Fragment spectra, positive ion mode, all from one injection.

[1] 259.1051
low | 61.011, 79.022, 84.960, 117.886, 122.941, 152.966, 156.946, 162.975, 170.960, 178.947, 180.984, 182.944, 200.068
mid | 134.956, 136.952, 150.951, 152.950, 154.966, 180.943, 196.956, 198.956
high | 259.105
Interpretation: The ion is C12H16N2NaO3+. This ion alone may not settle the call. Some main peaks are unassigned, so the spectrum may be mixed. RT = 77 s

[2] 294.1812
low | 91.075, 162.054 [C9H8NO2+], 184.131
mid | 231.113 [C13H15N2O2+ (loss of C2H9NO)]
high | 189.102 [C11H13N2O+], 190.086 [C11H12NO2+], 207.112 [C11H15N2O2+ (loss of C4H9NO)], 249.123 [C13H17N2O3+ (loss of C2H7N)]
Interpretation: C15H24N3O3+; most likely C15H23N3O3 as [M+H]+. No structure assigned. RT = 77 s.
Candidates for C15H23N3O3 [M+H]+, with the chance of each: CN(C)C1CC(C(C)(C)CO)Nc2ccc([N+](=O)[O-])cc21 (14%); other (86%)

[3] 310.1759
low | 101.003, 124.076 [C7H10NO+], 160.162, 166.086, 206.081, 237.145
mid | 72.045 [C3H6NO+], 160.076 [C10H10NO+], 188.070, 247.107 [C13H15N2O3+ (loss of C2H9NO)], 265.118 [C13H17N2O4+ (loss of C2H7N)]
high | 114.055 [C5H8NO2+], 136.076 [C8H10NO+], 178.086 [C10H12NO2+], 237.123 [C12H17N2O3+ (loss of C3H7NO)]
Interpretation: Tentative composition C15H24N3O4+. RT = 85 s

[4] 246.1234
low | 134.920, 167.953
mid | 185.964, 246.123 [C13H16N3O2+ (precursor)]
high | 187.086 [C11H11N2O+ (loss of C2H5NO)]
Interpretation: C13H16N3O2+; most likely C13H15N3O2 as [M+H]+. No structure assigned. RT = 86 s

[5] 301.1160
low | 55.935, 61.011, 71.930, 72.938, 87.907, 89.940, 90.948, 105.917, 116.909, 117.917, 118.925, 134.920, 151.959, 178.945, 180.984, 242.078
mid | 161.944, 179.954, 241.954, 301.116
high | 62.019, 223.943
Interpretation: Likely iron adduct ion: FeC11H25N4S+. RT = 88 s

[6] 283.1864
low | 53.051, 103.073, 201.941
mid | 70.066 [C4H8N+], 144.102 [C7H14NO2+]
high | 162.112 [C7H16NO3+ (piece *CCCNC(CO)(CO)CO)], 283.186 [C11H27N2O6+ (precursor)]
Interpretation: Likely Bis-tris propane, OCC(CO)(CO)NCCCNC(CO)(CO)CO (C11H26N2O6, [M+H]+). Likely class: Organonitrogen compounds. RT = 90 s.
Candidates for C11H26N2O6 [M+H]+, with the chance of each: Bis-tris propane, OCC(CO)(CO)NCCCNC(CO)(CO)CO (73%); other (27%)

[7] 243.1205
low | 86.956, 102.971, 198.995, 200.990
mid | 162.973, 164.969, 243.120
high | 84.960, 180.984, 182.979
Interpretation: Likely inorganic or metal-containing ion. RT = 95 s

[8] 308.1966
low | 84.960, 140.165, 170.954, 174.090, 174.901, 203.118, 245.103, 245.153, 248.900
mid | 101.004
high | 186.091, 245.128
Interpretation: Tentative composition C16H26N3O3+. Some main peaks are unassigned, so the spectrum may be mixed. RT = 97 s

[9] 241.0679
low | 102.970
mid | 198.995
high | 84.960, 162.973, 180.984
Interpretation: Likely inorganic or metal-containing ion. RT = 100 s

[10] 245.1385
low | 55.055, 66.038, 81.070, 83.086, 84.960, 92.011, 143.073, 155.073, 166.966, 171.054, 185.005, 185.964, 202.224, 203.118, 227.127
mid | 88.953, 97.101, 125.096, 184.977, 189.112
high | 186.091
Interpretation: Tentative composition C12H21O5+. This spectrum alone may not be enough to confirm it. Some main peaks are unassigned, so the spectrum may be mixed. RT = 100 s

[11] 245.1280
low | 83.086 [C6H11+], 84.960, 134.881, 134.920, 147.900, 166.995, 167.953, 172.217, 203.117 [C12H15N2O+ (loss of C2H2O)], 223.011
mid | 97.101 [C7H13+], 125.096 [C8H13O+], 143.073 [C10H9N+•], 166.966, 184.977, 185.006, 185.964, 189.112, 227.128, 245.130 [C14H17N2O2+ (precursor)]
high | 88.953, 186.091 [C12H12NO+ (loss of C2H5NO)]
Interpretation: C14H17N2O2+; most likely C14H16N2O2 as [M+H]+. No structure assigned. RT = 101 s

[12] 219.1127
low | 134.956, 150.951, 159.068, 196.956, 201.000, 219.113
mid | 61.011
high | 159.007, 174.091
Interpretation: C12H15N2O2+; most likely C12H14N2O2 as [M+H]+. No structure assigned. RT = 101 s

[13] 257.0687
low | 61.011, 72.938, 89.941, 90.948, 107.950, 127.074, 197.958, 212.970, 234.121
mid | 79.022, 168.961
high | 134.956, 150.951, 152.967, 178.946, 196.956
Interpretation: The ion is C12H14KN2O2+. This ion alone may not settle the call. Some main peaks are unassigned, so the spectrum may be mixed. RT = 101 s

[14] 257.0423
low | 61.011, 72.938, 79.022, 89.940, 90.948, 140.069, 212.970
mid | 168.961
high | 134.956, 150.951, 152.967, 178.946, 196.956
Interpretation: Likely inorganic or metal-containing ion. RT = 101 s

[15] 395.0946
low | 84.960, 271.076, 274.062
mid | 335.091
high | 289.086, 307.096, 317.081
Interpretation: Tentative formulas, best first: C22H19O5S+ 0.65. Under C22H19O5S+: peaks explained: 335.091 C20H15O5+, 317.081 C20H13O4+, 307.096 C19H15O4+, 289.086 C19H13O3+, 271.076 C19H11O2+. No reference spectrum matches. RT = 103 s

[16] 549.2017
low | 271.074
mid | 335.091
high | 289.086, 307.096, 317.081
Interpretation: Tentative formulas, best first: C33H29N2O6+ 0.38. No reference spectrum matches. RT = 103 s

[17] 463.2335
low | 160.075 [C10H10NO+], 299.117 [C20H15N2O+], 301.133 [C20H17N2O+], 313.133 [C21H17N2O+], 317.129 [C20H17N2O2+], 319.144 [C20H19N2O2+], 333.159 [C21H21N2O2+], 362.186 [C22H24N3O2+]
mid | 86.060 [C4H8NO+], 287.117 [C19H15N2O+], 303.113 [C19H15N2O2+], 314.141 [C21H18N2O+•], 315.112 [C20H15N2O2+], 316.120 [C20H16N2O2+•], 318.135 [C20H18N2O2+•], 330.136 [C21H18N2O2+•], 373.178
high | 189.102 [C11H13N2O+], 231.113 [C13H15N2O2+], 345.160 [C22H21N2O2+], 404.197 [C24H26N3O3+ (loss of C2H5NO)], 463.233 [C26H31N4O4+ (precursor)]
Interpretation: [M+H]+ of C26H30N4O4; a weak lead is COc1ccc2[nH]c(-c3[nH]c4ccc(OC)cc4c3CCNC(C)=O)c(CCNC(C)=O)c2c1 or something close to it. Likely class: Indoles and derivatives. RT = 104 s.
Candidates for C26H30N4O4 [M+H]+, with the chance of each: COc1ccc2[nH]c(-c3[nH]c4ccc(OC)cc4c3CCNC(C)=O)c(CCNC(C)=O)c2c1 (31%); other (69%)

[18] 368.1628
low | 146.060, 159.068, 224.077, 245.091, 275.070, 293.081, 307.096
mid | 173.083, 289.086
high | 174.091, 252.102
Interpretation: Tentative formulas, best first: C20H22N3O4+ 0.09. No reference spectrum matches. RT = 104 s

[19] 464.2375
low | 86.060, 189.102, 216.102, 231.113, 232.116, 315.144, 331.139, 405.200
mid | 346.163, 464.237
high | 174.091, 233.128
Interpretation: [M+H]+ of C26H30N4O4; a weak lead is COc1ccc2[nH]c(-c3[nH]c4ccc(OC)cc4c3CCNC(C)=O)c(CCNC(C)=O)c2c1 or something close to it. Likely class: Indoles and derivatives. The selected precursor is its M+1 isotope peak. RT = 104 s

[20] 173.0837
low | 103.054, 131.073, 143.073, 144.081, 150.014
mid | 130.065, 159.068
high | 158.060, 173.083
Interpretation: Mass differences fit CH2O to 143.073. Low-mass fragments fit 130.065 C9H8N+. Often a marker: 130.065 (indole methylene); isomers are possible. No confident formula. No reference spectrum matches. RT = 105 s

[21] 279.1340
low | 54.018, 61.064, 103.110, 178.085, 188.070 [C11H10NO2+ (loss of C3H9NO2)], 190.087 [C11H12NO2+ (loss of C3H7NO2)], 202.085 [C12H12NO2+ (loss of C2H7NO2)], 203.791, 216.103 [C13H14NO2+ (loss of CH5NO2)], 237.123 [C12H17N2O3+ (loss of C2H2O)], 256.315
mid | 149.024 [C8H5O3+], 205.097 [C11H13N2O2+ (loss of C3H6O2)], 233.128 [C13H17N2O2+ (loss of CH2O2)], 234.132
high | 146.060 [C9H8NO+], 174.091 [C11H12NO+], 175.095
Interpretation: C14H19N2O4+; most likely C14H18N2O4 as [M+H]+. No structure assigned. RT = 125 s

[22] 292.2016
low | 60.056, 79.022, 83.050 [C5H7O+], 133.061, 144.117, 158.927, 186.923, 190.862
mid | 83.086 [C6H11+], 84.960, 101.003, 101.060 [C5H9O2+], 111.080 [C7H11O+], 250.938
high | 129.091 [C7H13O2+], 188.107 [C12H14NO+], 232.928, 247.144 [C14H19N2O2+ (loss of C2H7N)]
Interpretation: C16H26N3O2+; most likely C16H25N3O2 as [M+H]+. No structure assigned. This scan alone may not settle the call. RT = 133 s

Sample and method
MS platform: LTQ Orbitrap
Preparation in this study: Pure compounds analysed by LC-MS/MS on an LTQ Orbitrap in positive ion mode.
Material: pure plant-isolated natural compound
Method: LTQ Orbitrap, positive mode
Run type: standard
Dataset: MSMS-Chooser-[PF078-Stds-01]
